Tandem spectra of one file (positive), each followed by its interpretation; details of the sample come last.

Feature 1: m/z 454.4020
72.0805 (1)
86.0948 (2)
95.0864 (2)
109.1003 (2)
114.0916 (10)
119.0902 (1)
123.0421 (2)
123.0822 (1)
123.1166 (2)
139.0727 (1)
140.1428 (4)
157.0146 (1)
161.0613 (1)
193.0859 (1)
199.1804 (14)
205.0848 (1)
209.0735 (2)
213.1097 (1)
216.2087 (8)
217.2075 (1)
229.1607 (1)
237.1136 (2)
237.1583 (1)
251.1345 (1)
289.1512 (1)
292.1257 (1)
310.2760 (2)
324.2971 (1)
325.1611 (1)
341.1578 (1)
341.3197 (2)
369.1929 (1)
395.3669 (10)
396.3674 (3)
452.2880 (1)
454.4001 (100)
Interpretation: By mass alone: 140.1428 C9H18N+, 123.1166 C9H15+, 95.0864 C7H11+, 72.0805 C4H10N+. tR 4.7 min.

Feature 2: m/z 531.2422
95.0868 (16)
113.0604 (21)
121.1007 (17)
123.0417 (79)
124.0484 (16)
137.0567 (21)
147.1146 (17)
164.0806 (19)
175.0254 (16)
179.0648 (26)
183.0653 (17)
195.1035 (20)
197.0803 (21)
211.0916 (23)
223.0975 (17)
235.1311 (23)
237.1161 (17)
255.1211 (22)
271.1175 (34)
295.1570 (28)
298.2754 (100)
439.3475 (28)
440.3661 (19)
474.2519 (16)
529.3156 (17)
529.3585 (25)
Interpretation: By mass alone: 121.1007 C9H13+, 113.0604 C6H9O2+, 95.0868 C7H11+. tR 5.6 min.

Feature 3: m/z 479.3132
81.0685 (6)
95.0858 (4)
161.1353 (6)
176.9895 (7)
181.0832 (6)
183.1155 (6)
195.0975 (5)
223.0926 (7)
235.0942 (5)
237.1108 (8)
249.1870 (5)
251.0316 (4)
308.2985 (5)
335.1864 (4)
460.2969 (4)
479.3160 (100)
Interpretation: Likely formula C29H44O4 ([M+Na]+, ion C29H44NaO4+). This ion alone may not settle the call. (p = 0.72). tR 6.5 min.
Peak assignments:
479.3160 C29H44NaO4+ precursor
249.1870 C16H25O2+
235.0942 C11H16NaO4+
181.0832 C8H14NaO3+
95.0858 C7H11+

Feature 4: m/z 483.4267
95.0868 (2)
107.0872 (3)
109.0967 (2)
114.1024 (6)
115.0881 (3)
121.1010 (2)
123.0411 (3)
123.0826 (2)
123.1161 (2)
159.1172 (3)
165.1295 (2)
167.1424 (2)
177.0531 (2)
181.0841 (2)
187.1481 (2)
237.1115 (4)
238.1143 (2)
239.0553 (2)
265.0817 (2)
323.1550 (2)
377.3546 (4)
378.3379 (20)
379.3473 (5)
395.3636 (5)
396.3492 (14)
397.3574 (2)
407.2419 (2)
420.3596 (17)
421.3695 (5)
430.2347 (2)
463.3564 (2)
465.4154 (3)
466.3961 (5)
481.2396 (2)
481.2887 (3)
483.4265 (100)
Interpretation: Likely formula C27H54N4O3 ([M+H]+, ion C27H55N4O3+). (p = 0.80). tR 4.9 min.
Ranked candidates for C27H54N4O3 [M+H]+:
7% CN(C)C(=N)NCCCCNC(=O)CCCCCCCCCCCCCCCCCCC(=O)O (in silico)
5% N=C(N)NCCCCNC(=O)CCCCCCCCCCCCCCCCCCCCC(=O)O (in silico)
88% something else
Peak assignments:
483.4265 C27H55N4O3+ precursor
465.4154 C27H53N4O2+ loss of H2O
420.3596 C25H46N3O2+ loss of C2H9NO
396.3492 C24H46NO3+ loss of C3H9N3
395.3636 C24H47N2O2+ loss of C3H8N2O
378.3379 C24H44NO2+
377.3546 C24H45N2O+
187.1481 C14H19+
159.1172 C12H15+
123.1161 C9H15+
121.1010 C9H13+
114.1024 C5H12N3+
95.0868 C7H11+

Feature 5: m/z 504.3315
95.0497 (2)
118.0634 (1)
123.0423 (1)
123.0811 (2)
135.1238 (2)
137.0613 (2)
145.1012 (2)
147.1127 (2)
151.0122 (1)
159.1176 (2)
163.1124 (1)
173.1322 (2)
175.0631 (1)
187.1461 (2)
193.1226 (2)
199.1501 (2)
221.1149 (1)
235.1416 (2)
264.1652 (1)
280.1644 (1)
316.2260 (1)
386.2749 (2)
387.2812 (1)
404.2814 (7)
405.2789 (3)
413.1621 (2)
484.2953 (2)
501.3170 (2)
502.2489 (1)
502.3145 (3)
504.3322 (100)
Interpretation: By mass alone: 159.1176 C12H15+, 147.1127 C6H15N2O2+, 145.1012 C11H13+, 123.0811 C8H11O+, 95.0497 C6H7O+. tR 4.8 min.

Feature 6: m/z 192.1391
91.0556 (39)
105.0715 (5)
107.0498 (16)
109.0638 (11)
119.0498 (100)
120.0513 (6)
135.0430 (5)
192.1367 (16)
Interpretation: Ion formula C12H18NO+; adduct and structure open. Likely class: Benzene and substituted derivatives. This scan alone may not settle the call. (p = 0.91). tR 4.7 min.
Peak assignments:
192.1367 C12H18NO+ precursor
119.0498 C8H7O+ loss of C4H11N
107.0498 C7H7O+ loss of C5H11N

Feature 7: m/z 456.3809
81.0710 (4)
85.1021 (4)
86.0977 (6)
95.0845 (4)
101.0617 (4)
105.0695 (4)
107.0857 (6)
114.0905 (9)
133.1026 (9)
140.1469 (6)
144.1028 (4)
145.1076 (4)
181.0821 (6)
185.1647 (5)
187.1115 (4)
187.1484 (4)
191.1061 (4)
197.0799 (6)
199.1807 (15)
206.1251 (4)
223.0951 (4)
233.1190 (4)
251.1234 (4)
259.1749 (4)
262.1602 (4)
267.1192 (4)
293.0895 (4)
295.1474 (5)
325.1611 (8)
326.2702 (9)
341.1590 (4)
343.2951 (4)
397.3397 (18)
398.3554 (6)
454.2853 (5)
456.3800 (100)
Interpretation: By mass alone: 144.1028 C7H14NO2+, 107.0857 C8H11+, 105.0695 C8H9+, 85.1021 C6H13+, 81.0710 C6H9+. tR 4.5 min.

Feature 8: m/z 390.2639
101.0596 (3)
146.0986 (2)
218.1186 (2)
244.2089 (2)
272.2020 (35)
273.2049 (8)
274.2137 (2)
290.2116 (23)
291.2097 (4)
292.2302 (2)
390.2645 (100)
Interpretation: Likely formula C23H35NO4 ([M+H]+, ion C23H36NO4+). (p = 0.80). tR 4.5 min.
Peak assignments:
390.2645 C23H36NO4+ precursor
291.2097 C22H27+ loss of CH9NO4
290.2116 C18H28NO2+
272.2020 C18H26NO+
218.1186 C13H16NO2+
101.0596 C5H9O2+

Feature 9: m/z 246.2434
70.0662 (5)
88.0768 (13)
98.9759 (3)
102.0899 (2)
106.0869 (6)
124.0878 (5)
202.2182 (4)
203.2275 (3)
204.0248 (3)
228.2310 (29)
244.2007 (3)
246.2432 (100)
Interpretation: Ion formula C14H32NO2+; adduct and structure open. This scan alone may not settle the call. tR 4.6 min.

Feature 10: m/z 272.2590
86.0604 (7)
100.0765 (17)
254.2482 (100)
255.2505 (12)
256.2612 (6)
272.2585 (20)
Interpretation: Likely formula C16H33NO2 ([M+H]+, ion C16H34NO2+). (p = 0.80). tR 5.4 min.
Ranked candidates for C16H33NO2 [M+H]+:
11% CCCCCCCCCCCCN1CCOC(O)C1 (in silico)
89% something else
Peak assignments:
272.2585 C16H34NO2+ precursor
254.2482 C16H32NO+ loss of H2O
100.0765 C5H10NO+
86.0604 C4H8NO+

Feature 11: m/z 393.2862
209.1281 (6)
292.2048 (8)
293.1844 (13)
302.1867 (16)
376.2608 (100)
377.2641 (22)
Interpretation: Tentatively CC(C)(C)C(=O)Nc1cc(NC(=O)C(C)(C)C)cc(NC(=O)C(C)(C)C)c1 (C21H33N3O3, [M+NH4]+). (p = 0.67). tR 5.5 min.
Ranked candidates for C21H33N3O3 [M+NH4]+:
67% CC(C)(C)C(=O)Nc1cc(NC(=O)C(C)(C)C)cc(NC(=O)C(C)(C)C)c1
5% N-[3,5-bis(2-methylbutanoylamino)phenyl]-2-methylbutanamide, CCC(C)C(=O)Nc1cc(NC(=O)C(C)CC)cc(NC(=O)C(C)CC)c1
28% something else
Peak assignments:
376.2608 C21H34N3O3+ loss of NH3
302.1867 C19H26O3+•
209.1281 C11H17N2O2+

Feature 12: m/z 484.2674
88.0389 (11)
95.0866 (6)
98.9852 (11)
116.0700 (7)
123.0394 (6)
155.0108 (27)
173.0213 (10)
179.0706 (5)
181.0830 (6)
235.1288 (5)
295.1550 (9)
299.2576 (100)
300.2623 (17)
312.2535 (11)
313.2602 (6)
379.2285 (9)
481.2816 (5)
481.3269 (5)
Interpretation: A weak lead: LPS 15:0, C21H42NO9P, [M+H]+. (p = 0.58). tR 6.0 min.
Peak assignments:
312.2535 C18H34NO3+
299.2576 C18H35O3+
179.0706 C10H11O3+
173.0213 C3H10O6P+
155.0108 C3H8O5P+
116.0700 C5H10NO2+
98.9852 H4O4P+
95.0866 C7H11+
88.0389 C3H6NO2+

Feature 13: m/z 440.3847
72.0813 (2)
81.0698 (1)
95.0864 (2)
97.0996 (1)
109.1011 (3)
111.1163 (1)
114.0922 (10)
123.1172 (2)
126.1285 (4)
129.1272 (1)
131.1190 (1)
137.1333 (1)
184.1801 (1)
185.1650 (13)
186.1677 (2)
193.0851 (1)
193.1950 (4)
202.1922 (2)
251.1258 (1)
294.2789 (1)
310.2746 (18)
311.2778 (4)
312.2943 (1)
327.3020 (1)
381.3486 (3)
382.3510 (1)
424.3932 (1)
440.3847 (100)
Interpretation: Tentative composition C25H50N3O3+. (p = 0.54). tR 4.6 min.
Peak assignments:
440.3847 C25H50N3O3+ precursor
381.3486 C23H45N2O2+ loss of C2H5NO
327.3020 C19H39N2O2+
310.2746 C19H36NO2+
294.2789 C19H36NO+
202.1922 C10H24N3O+
193.1950 C14H25+
185.1650 C10H21N2O+
137.1333 C10H17+
131.1190 C6H15N2O+
129.1272 C8H17O+
126.1285 C8H16N+
123.1172 C9H15+
114.0922 C6H12NO+
111.1163 C8H15+
109.1011 C8H13+
95.0864 C7H11+
81.0698 C6H9+
72.0813 C4H10N+

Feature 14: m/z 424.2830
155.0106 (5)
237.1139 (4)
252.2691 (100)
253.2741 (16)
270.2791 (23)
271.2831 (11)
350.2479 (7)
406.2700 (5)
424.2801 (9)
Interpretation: Likely formula C20H42NO6P ([M+H]+, ion C20H43NO6P+). Likely class: Glycerophospholipids. (p = 0.87). tR 6.2 min.
Peak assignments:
424.2801 C20H43NO6P+ precursor
350.2479 C17H37NO4P+ loss of C3H6O2
270.2791 C17H36NO+
252.2691 C17H34N+
155.0106 C3H8O5P+

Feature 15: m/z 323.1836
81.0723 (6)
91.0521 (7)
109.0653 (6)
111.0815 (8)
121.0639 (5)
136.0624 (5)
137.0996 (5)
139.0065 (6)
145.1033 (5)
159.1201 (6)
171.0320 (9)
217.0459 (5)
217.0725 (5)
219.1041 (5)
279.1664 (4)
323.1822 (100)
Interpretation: Ion formula C16H28NaO5+; adduct and structure open. This ion alone may not settle the call. tR 4.8 min.

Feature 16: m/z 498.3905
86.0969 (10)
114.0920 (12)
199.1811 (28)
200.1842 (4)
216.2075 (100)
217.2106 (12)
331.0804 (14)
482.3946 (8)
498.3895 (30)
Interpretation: Tentative formulas, best first: C27H52N3O5+ (66% of fragment height). If right, neutral C27H51N3O5, [M+H]+. Assuming C27H52N3O5+: assigned ions: 216.2075 C11H26N3O+, 199.1811 C11H23N2O+, 114.0920 C6H12NO+, 86.0969 C5H12N+. tR 4.5 min.

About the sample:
Sample origin: Rhinoceros unicornis
Instrument: maXis
Study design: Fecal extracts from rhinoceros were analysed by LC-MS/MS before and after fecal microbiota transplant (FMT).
Method: maXis C18 UHPLC positive
Extract: methanol
Material: feces
Title: SD Zoo - Rhino FMT - Maxis
Keywords: Rhino, fecal
